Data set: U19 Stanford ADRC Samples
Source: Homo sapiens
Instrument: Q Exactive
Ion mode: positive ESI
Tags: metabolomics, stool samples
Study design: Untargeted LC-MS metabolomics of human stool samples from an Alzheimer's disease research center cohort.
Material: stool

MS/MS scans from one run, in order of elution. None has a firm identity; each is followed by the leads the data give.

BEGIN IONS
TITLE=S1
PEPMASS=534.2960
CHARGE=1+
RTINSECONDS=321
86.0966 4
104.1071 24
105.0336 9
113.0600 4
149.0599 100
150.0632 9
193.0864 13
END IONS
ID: Tentatively the lipid LPC 16:0 (C24H50NO7P, [M+K]+). This ion alone may not settle the call. Estimated probability 0.64.
Peak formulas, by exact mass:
86.0966: C5H12N+
104.1071: C5H14NO+
105.0336: C7H5O+
149.0599: C9H9O2+
193.0864: C11H13O3+

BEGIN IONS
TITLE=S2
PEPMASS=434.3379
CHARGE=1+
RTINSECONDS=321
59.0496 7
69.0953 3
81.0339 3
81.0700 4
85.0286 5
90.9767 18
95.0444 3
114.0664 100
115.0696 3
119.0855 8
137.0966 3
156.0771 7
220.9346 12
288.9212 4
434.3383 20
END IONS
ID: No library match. Candidate ion formulas, none certain: C25H44N3O3+, score 0.84. The first would be C25H43N3O3 as [M+H]+. Under C25H44N3O3+: fragments: 156.0771 C6H10N3O2+, 119.0855 C9H11+, 114.0664 C4H8N3O+, 85.0286 C4H5O2+, 81.0700 C6H9+, 59.0496 C3H7O+.

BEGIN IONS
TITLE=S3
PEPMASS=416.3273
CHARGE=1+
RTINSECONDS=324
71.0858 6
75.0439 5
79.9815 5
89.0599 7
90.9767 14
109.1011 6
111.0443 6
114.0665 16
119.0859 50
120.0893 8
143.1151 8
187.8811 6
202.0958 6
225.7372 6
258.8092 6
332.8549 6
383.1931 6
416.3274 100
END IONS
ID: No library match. Candidate ion formulas, none certain: C25H42N3O2+, score 0.30. Fragments with one fitting formula: 119.0859 C9H11+, 114.0665 C4H8N3O+, 111.0443 C6H7O2+, 109.1011 C8H13+, 89.0599 C4H9O2+, 75.0439 C3H7O2+, 71.0858 C5H11+.

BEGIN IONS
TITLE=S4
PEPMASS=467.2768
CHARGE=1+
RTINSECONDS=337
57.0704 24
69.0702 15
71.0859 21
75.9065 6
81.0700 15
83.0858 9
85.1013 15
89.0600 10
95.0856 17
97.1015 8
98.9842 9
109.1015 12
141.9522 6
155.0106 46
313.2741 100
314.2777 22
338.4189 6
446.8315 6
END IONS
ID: Tentative composition C22H44O8P+. Estimated probability 0.68.
Peak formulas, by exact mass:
57.0704: C4H9+
69.0702: C5H9+
71.0859: C5H11+
81.0700: C6H9+
83.0858: C6H11+
85.1013: C6H13+
89.0600: C4H9O2+
95.0856: C7H11+
97.1015: C7H13+
98.9842: H4O4P+
109.1015: C8H13+
155.0106: C3H8O5P+
313.2741: C19H37O3+ loss of C3H7O5P

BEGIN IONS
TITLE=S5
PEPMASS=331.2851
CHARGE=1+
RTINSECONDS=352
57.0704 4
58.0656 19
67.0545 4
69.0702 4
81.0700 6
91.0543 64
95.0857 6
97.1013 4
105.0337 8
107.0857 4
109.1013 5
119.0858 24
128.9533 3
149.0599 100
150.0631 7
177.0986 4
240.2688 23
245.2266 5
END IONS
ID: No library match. Formula: undetermined. Fragments with one fitting formula: 119.0858 C9H11+, 95.0857 C7H11+, 91.0543 C7H7+, 81.0700 C6H9+, 58.0656 C3H8N+.

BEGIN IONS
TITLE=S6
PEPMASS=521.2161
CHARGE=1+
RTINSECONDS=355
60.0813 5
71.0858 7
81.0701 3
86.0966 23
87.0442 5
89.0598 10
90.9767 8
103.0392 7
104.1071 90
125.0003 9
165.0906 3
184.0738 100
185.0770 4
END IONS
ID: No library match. Formula: undetermined. Fragments with one fitting formula: 104.1071 C5H14NO+, 103.0392 C4H7O3+, 89.0598 C4H9O2+, 86.0966 C5H12N+, 71.0858 C5H11+, 60.0813 C3H10N+.

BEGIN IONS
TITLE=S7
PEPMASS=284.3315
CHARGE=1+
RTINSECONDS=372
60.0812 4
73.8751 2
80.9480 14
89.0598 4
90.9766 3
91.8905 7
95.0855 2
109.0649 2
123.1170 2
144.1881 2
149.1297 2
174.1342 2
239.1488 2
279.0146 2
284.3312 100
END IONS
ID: Tentative composition C19H42N+.

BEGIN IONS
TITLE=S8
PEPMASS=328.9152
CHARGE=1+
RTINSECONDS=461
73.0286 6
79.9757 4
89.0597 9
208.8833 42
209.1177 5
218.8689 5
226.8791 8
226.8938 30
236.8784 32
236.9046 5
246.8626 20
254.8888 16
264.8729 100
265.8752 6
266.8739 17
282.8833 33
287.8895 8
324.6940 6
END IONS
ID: Likely inorganic or metal-containing ion. Estimated probability 0.80.

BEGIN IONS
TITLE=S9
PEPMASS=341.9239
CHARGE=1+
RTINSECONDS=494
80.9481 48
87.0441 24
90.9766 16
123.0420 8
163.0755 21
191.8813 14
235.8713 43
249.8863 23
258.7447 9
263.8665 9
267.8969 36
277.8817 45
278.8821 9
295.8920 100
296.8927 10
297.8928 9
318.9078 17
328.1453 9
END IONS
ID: Likely inorganic or metal-containing ion. Estimated probability 0.80.
